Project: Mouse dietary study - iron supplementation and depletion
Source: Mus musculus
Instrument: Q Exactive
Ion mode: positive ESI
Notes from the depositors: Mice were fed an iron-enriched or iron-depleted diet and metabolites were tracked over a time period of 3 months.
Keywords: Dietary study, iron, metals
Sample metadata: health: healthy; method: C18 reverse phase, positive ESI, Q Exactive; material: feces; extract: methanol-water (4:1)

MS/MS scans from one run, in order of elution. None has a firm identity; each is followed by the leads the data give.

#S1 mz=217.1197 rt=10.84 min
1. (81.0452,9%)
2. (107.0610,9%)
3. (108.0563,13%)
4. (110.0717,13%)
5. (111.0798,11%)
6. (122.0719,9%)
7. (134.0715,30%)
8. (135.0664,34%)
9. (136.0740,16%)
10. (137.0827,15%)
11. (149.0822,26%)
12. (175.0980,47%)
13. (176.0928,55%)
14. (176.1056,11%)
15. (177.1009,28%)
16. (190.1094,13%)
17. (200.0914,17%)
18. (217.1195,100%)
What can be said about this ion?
Tentative composition C10H13N6+. Estimated probability 0.74.
Peak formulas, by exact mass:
  217.1195: C10H13N6+ precursor
  190.1094: C9H12N5+ (loss of HCN)
  177.1009: C8H11N5+•
  176.1056: C9H12N4+•
  176.0928: C8H10N5+ (loss of C2H3N)
  175.0980: C9H11N4+ (loss of CH2N2)
  149.0822: C7H9N4+ (loss of C3H4N2)
  137.0827: C6H9N4+ (loss of C4H4N2)
  136.0740: C6H8N4+•
  135.0664: C6H7N4+ (loss of C4H6N2)
  134.0715: C7H8N3+ (loss of C3H5N3)
  122.0719: C6H8N3+ (loss of C4H5N3)
  110.0717: C5H8N3+ (loss of C5H5N3)
  108.0563: C5H6N3+ (loss of C5H7N3)
  107.0610: C6H7N2+ (loss of C4H6N4)
  81.0452: C4H5N2+ (loss of C6H8N4)

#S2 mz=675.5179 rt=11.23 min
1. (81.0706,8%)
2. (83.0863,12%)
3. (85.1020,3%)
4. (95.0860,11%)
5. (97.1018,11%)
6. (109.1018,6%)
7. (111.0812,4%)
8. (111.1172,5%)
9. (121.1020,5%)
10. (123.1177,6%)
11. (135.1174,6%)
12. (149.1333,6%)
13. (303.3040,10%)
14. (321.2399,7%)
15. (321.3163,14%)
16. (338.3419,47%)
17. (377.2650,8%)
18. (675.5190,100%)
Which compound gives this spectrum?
Candidate ion formulas, none certain: C36H71N2O9+ (score 0.10, explains 94%). Fragments with one fitting formula: 149.1333 C11H17+, 135.1174 C10H15+, 123.1177 C9H15+, 121.1020 C9H13+, 111.1172 C8H15+, 111.0812 C7H11O+, 109.1018 C8H13+, 97.1018 C7H13+, 95.0860 C7H11+, 85.1020 C6H13+, 83.0863 C6H11+, 81.0706 C6H9+.

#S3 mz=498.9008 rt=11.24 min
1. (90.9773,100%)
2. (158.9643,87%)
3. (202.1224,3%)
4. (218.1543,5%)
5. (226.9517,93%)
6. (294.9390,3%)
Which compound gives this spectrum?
Likely salt cluster ion: C7H3O10F6Na6+. Estimated probability 0.96.

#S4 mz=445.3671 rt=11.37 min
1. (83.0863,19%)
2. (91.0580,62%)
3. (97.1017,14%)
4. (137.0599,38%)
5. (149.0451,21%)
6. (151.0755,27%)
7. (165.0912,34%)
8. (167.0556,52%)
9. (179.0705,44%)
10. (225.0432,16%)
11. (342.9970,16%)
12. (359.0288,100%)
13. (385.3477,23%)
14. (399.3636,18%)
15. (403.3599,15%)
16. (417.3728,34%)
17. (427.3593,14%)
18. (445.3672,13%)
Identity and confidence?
Composition C29H49O3+; not identified further. A better scan would help confirm this. Estimated probability 0.96.
Candidates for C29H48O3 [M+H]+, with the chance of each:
  CC(=O)Oc1cc(C)c2c(c1)CCC(C)(CCCC(C)CCCC(C)CCCC(C)C)O2, p=16%
  Cc1c(C)c2c(c(C=O)c1O)CCC(C)(CCCC(C)CCCC(C)CCCC(C)C)O2, p=7%
  CC(=CCC1=C(C)C(=O)C2(C)OC2(C)C1=O)CCCC(C)CCCC(C)CCCC(C)C, p=4%
  Cc1c(OC=O)cc2c(c1C)OC(C)(CCCC(C)CCCC(C)CCCC(C)C)CC2, p=3%
  Cc1c(O)c(C=O)c(C)c2c1CCC(C)(CCCC(C)CCCC(C)CCCC(C)C)O2, p=3%
  something else, p=67%
Peak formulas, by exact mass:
  445.3672: C29H49O3+ precursor
  427.3593: C29H47O2+ (loss of H2O)
  417.3728: C28H49O2+ (loss of CO)
  403.3599: C27H47O2+ (loss of C2H2O)
  399.3636: C28H47O+ (loss of CH2O2)
  385.3477: C27H45O+ (loss of C2H4O2)
  179.0705: C10H11O3+
  165.0912: C10H13O2+
  151.0755: C9H11O2+
  137.0599: C8H9O2+
  97.1017: C7H13+
  83.0863: C6H11+

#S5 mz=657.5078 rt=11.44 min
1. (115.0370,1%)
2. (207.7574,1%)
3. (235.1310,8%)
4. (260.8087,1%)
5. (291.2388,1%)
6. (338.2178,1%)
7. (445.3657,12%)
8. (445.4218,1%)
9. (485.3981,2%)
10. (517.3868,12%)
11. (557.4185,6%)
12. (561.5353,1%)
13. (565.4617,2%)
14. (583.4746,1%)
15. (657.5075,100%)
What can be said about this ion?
Candidate ion formulas, none certain: C39H70NaO6+ (score 0.12, explains 77%).

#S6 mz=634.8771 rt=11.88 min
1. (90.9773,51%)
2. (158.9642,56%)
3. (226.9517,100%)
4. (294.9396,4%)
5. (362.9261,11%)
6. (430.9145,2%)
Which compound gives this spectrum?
Reads as inorganic or metal-containing ion. Estimated probability 0.80.

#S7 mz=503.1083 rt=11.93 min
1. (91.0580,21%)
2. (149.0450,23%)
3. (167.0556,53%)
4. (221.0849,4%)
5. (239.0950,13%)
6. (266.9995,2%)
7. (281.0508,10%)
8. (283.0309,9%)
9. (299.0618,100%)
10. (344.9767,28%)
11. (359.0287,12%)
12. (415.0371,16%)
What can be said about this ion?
Reads as siloxane background ion. Estimated probability 0.95.

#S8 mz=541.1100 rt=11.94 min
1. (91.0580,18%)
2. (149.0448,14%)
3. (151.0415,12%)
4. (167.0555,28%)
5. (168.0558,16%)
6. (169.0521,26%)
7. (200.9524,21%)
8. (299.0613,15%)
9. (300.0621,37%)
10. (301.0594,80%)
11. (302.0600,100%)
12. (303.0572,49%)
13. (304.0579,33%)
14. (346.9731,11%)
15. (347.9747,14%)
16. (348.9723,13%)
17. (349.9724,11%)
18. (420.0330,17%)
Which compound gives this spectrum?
Fragments with one fitting formula: 168.0558 C10H6N3+.

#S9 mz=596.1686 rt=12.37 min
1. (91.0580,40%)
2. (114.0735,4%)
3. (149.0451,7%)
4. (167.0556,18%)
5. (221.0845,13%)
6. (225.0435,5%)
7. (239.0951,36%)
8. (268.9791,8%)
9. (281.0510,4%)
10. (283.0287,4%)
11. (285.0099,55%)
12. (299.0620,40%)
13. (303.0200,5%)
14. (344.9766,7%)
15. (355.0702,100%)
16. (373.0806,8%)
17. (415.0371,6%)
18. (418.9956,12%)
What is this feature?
Reads as siloxane background ion. Estimated probability 0.95.

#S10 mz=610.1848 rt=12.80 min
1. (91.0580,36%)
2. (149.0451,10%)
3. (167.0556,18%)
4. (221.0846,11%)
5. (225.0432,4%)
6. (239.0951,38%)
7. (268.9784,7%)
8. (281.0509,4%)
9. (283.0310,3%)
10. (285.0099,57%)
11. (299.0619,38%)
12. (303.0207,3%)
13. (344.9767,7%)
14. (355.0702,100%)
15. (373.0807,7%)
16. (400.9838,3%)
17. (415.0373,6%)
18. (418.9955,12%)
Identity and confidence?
Reads as siloxane background ion. Estimated probability 0.95.

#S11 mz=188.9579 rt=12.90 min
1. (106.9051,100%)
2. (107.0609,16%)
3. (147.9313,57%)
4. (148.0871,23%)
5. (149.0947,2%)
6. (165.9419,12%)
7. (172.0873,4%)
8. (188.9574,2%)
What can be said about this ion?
Unassigned.

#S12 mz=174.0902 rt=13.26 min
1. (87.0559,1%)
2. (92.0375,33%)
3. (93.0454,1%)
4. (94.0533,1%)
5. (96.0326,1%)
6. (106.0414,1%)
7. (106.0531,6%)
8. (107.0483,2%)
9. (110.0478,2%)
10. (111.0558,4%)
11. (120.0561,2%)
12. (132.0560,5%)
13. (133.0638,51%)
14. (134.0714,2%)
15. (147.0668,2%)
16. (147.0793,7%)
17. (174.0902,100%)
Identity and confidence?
Losses from the precursor: HCN to 147.0793. Fragments with one fitting formula: 132.0560 C7H6N3+.

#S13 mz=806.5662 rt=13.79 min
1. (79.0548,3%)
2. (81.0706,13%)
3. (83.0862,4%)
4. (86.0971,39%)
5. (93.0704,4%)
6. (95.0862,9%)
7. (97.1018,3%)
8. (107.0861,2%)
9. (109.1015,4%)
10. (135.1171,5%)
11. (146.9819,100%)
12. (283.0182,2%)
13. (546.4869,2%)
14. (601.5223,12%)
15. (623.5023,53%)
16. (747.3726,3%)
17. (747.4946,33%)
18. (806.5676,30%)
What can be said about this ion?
Ion C44H82NNaO8P+, likely [M+Na]+ of C44H82NO8P; structure open. Estimated probability 0.82.
Peak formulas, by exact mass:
  806.5676: C44H82NNaO8P+ precursor
  747.4946: C41H73NaO8P+ (loss of C3H9N)
  601.5223: C39H69O4+
  146.9819: C2H5NaO4P+
  135.1171: C10H15+
  95.0862: C7H11+
  86.0971: C5H12N+
  83.0862: C6H11+
  81.0706: C6H9+
